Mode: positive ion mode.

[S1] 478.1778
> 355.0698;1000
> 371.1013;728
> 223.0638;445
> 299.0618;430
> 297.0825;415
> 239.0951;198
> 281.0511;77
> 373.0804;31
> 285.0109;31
Reads as siloxane background ion. This scan alone may not settle the call. Elutes at 14.6 min.

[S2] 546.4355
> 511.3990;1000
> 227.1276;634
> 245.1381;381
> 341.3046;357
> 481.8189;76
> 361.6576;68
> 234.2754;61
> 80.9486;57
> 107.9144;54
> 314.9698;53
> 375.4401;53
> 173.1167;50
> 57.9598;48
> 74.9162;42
Tentative formulas, best first: C30H60NO7+ (58% of fragment height). Under C30H60NO7+: fragments: 511.3990 C30H55O6+, 341.3046 C21H41O3+, 245.1381 C12H21O5+, 227.1276 C12H19O4+, 173.1167 C9H17O3+. Neutral losses: H2O + NH3 to 511.3990. Elutes at 14.9 min.

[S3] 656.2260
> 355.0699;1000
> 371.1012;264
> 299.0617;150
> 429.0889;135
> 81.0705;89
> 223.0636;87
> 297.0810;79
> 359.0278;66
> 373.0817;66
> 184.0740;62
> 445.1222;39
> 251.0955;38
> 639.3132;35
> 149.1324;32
Reads as siloxane background ion. Elutes at 15.8 min.

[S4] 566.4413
> 369.3518;1000 C27H45+
> 184.0734;254
[M+NH4]+ of C33H56O6; a weak lead is cholesteryl galactoside, CC(C)CCCC(C)C1CCC2C3CC=C4CC(OC5OC(CO)C(O)C(O)C5O)CCC4(C)C3CCC12C or something close to it. Likely class: Steroids and steroid derivatives. Elutes at 14.9 min.
Possible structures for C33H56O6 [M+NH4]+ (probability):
- cholesteryl galactoside, CC(C)CCCC(C)C1CCC2C3CC=C4CC(OC5OC(CO)C(O)C(O)C5O)CCC4(C)C3CCC12C: 62%
- not listed: 38%

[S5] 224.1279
> 224.1280;1000 C12H18NO3+ (precursor)
> 165.0551;134 C9H9O3+ (C3H9N lost)
> 73.0291;81 C3H5O2+
> 200.9729;55
> 206.0271;41
Tentative composition C12H18NO3+. Elutes at 16.0 min.

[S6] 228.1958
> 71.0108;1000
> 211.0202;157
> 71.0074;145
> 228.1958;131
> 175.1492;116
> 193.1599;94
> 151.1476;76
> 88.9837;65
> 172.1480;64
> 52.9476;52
Tentative composition C13H26NO2+. Some main peaks are unassigned, so the spectrum may be mixed. Elutes at 14.7 min.

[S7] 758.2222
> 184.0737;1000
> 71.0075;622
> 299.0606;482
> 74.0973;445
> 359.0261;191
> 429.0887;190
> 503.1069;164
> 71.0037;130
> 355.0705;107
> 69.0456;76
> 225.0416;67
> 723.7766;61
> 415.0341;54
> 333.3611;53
Reads as siloxane background ion. Elutes at 14.8 min.

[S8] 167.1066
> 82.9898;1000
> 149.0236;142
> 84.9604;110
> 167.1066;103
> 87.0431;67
Tentative composition C10H15O2+. This spectrum alone may not be enough to confirm it. Some main peaks are unassigned, so the spectrum may be mixed. Elutes at 15.2 min.

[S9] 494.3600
> 283.1752;1000
> 184.0735;656
> 104.1075;455 C5H14NO+
> 133.0861;324
> 89.0606;222
> 177.1131;149
> 62.0611;64
> 488.5399;51
> 373.8902;43
> 345.9395;40
> 98.1100;37
> 148.1157;37
> 150.0049;35
Tentative composition C25H53NO6P+. Elutes at 14.8 min.

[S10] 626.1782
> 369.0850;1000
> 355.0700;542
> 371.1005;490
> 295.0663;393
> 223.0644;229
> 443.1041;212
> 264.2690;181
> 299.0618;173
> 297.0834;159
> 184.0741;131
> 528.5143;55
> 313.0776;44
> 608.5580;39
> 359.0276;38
Reads as siloxane background ion. This scan alone may not settle the call. Elutes at 15.7 min.

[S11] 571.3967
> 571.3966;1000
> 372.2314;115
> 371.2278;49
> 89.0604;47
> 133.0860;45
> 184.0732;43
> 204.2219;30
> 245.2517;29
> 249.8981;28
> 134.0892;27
Fragments with one fitting formula: 133.0860 C6H13O3+, 89.0604 C4H9O2+. Possible markers: 133.0860 (polyethylene glycol unit), 89.0604 (polyethylene glycol unit). Elutes at 15.1 min.

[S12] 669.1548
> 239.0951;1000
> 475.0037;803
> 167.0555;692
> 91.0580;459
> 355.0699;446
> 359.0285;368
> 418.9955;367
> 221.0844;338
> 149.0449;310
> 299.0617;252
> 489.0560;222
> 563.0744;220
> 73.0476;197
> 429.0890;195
Reads as siloxane background ion. Elutes at 16.2 min.

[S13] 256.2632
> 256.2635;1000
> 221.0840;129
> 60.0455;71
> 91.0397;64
Tentative composition C16H34NO+. Elutes at 15.8 min.

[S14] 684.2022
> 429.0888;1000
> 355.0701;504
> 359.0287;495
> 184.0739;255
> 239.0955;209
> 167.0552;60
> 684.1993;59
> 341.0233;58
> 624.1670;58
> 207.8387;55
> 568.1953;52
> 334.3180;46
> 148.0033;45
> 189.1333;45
Reads as siloxane background ion. Elutes at 15.2 min.

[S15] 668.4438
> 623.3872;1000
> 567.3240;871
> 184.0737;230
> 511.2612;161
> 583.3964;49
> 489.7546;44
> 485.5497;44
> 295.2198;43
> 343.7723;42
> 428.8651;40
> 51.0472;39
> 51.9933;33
Tentative formulas, best first: C40H63NO5P+ (73% of fragment height). Neutral losses: C2H7N to 623.3872. Elutes at 15.7 min.

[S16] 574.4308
> 427.3055;1000 C24H43O6+
> 455.3367;303 C26H47O6+
> 71.0042;103
> 184.0733;39
Tentative composition C31H60NO8+. This scan alone may not settle the call. Elutes at 15.0 min.

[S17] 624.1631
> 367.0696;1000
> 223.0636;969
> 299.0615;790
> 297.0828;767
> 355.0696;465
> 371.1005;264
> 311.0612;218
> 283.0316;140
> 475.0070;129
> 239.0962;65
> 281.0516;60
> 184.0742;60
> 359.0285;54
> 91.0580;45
Reads as siloxane background ion. Elutes at 15.8 min.

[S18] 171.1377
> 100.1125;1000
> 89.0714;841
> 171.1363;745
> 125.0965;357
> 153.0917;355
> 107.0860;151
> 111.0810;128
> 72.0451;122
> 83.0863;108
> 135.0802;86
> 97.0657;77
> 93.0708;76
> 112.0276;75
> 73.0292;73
Likely formula C10H18O2 ([M+H]+, ion C10H19O2+). Elutes at 14.8 min.

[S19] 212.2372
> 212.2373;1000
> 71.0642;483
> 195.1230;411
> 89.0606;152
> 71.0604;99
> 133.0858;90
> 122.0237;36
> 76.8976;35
Composition C14H30N+; not identified further. This scan alone may not settle the call. Some main peaks are unassigned, so the spectrum may be mixed. Elutes at 15.9 min.

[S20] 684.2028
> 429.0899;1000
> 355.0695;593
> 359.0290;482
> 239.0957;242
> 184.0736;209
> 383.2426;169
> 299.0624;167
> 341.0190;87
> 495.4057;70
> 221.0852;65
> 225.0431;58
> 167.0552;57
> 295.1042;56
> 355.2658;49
Reads as siloxane background ion. Elutes at 16.0 min.

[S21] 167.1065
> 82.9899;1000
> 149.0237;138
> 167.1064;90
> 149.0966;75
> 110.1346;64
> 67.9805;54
Tentative composition C10H15O2+. Possibly formed in the source. Some main peaks are unassigned, so the spectrum may be mixed. Elutes at 15.9 min.

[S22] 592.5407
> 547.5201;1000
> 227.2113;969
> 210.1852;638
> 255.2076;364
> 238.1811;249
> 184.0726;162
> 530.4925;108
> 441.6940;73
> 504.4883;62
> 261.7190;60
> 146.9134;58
Tentative formulas, best first: C36H70N3O3+ (79% of fragment height). Neutral losses: CH3NO to 547.5201. Elutes at 15.2 min.

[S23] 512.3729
> 327.2012;1000
> 289.1795;488 C18H25O3+
> 233.1173;487 C14H17O3+
> 133.0860;453
> 89.0604;231
> 177.1126;209
> 184.0736;75
> 373.7856;62
> 407.0741;61
> 221.1394;54
> 486.4712;53
> 151.1125;50 C10H15O+
> 57.0712;50
> 203.1063;48 C13H15O2+
Tentative composition C32H50NO4+. This spectrum alone may not be enough to confirm it. Elutes at 14.8 min.

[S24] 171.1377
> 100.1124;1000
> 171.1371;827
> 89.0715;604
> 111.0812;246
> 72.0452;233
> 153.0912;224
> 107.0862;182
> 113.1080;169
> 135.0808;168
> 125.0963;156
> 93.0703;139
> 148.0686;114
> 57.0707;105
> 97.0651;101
Likely formula C10H18O2 ([M+H]+, ion C10H19O2+). Elutes at 15.4 min.

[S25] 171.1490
> 171.1500;1000 C9H19N2O+ (precursor)
> 100.1126;638 C6H14N+ (C3H5NO lost)
> 89.0715;522 C3H9N2O+ (C6H10 lost)
> 153.0918;108
> 111.0809;98 C7H11O+ (C2H8N2 lost)
> 107.0857;86 C8H11+ (CH8N2O lost)
> 93.0705;79 C7H9+ (C2H10N2O lost)
> 72.0451;56 C3H6NO+ (C6H13N lost)
> 77.9032;53
> 125.0962;51 C8H13O+ (CH6N2 lost)
> 64.0077;50
> 153.0131;47
> 115.8973;47
Likely formula C9H18N2O ([M+H]+, ion C9H19N2O+). Elutes at 14.8 min.
Possible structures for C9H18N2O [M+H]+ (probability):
- 1-Cyclohexyl-3-ethylurea, CCNC(=O)NC1CCCCC1: 11%
- 2-amino-N-cyclohexylpropanamide, CC(N)C(=O)NC1CCCCC1: 7%
- not listed: 82%

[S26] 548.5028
> 149.0597;1000 C9H9O2+
> 419.3498;621
> 107.0494;512 C7H7O+
> 167.0700;455 C9H11O3+
> 257.2113;395 C15H29O3+
> 513.4160;359
> 445.3040;73
> 183.1746;65 C12H23O+
> 59.0096;59
> 106.9060;57
Likely Irganox 1076, CCCCCCCCCCCCCCCCCCOC(=O)CCc1cc(C(C)(C)C)c(O)c(C(C)(C)C)c1 or a close isomer (C35H62O3, [M+NH4]+). Elutes at 15.6 min.
Possible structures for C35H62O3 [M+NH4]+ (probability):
- Irganox 1076, CCCCCCCCCCCCCCCCCCOC(=O)CCc1cc(C(C)(C)C)c(O)c(C(C)(C)C)c1: 27%
- octadecyl 3-(2,3-ditert-butyl-4-hydroxyphenyl)propanoate, CCCCCCCCCCCCCCCCCCOC(=O)CCc1ccc(O)c(C(C)(C)C)c1C(C)(C)C: 6%
- octadecyl 3-(2,6-ditert-butyl-4-hydroxyphenyl)propanoate, CCCCCCCCCCCCCCCCCCOC(=O)CCc1c(C(C)(C)C)cc(O)cc1C(C)(C)C: 3%
- not listed: 64%

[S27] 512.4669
> 512.4681;1000 C31H62NO4+ (precursor)
> 327.2013;286
> 133.0858;140
> 177.1129;80
> 89.0606;79
> 85.0291;36 C4H5O2+
> 283.1736;28
> 495.3890;23
> 453.3924;21 C28H53O4+ (C3H9N lost)
> 184.9487;17
> 60.0817;17 C3H10N+
> 248.8594;16
> 57.0169;11
Tentative composition C31H62NO4+. Elutes at 15.8 min.

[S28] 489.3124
> 433.2505;1000 C25H38O4P+ (C4H8 lost)
> 377.1877;794 C21H30O4P+
> 265.2720;360
> 264.2684;192
> 391.3763;141
> 71.0705;80
> 418.9951;37
> 321.1252;37
Likely formula C29H45O4P ([M+H]+, ion C29H46O4P+). Elutes at 14.9 min.
Possible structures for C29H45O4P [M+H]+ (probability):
- bis(2,4-ditert-butylphenyl) methyl phosphate, COP(=O)(Oc1ccc(C(C)(C)C)cc1C(C)(C)C)Oc1ccc(C(C)(C)C)cc1C(C)(C)C: 37%
- not listed: 63%

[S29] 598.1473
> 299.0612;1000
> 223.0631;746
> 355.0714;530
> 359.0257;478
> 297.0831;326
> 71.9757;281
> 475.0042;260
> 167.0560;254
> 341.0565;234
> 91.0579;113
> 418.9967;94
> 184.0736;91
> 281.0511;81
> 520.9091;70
Reads as siloxane background ion. Elutes at 15.4 min.

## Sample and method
Organism: Mus musculus
Instrument: Q Exactive
Extract: chloroform lipid extract, 3x diluted
Genotype: wild type
Material: whole brain
Project: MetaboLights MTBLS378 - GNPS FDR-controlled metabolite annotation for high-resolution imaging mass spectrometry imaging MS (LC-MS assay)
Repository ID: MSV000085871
